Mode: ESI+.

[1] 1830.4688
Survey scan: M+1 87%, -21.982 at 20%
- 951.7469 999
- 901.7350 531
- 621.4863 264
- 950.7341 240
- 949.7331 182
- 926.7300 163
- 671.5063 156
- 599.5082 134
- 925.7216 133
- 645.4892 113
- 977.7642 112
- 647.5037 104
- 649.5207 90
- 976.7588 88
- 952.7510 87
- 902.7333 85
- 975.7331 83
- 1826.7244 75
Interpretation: Best ion formula, uncertain: C120H197O12+. This ion alone may not settle the call. Some main peaks are unassigned, so the spectrum may be mixed. tR 19.9 min. Collision energy 27.5.

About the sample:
Organism or sample type: Mus musculus
Mass spectrometer: Thermo Q Exactive Orbitrap
Medium: control diet
Treatment: dimethyl fumarate
Material: blood plasma
Sample: diet: ctrl; chromatography: Reversed phase; Thermo Acclaim C30 (150 x 2.1mm,3um); sample source: Plasma
Data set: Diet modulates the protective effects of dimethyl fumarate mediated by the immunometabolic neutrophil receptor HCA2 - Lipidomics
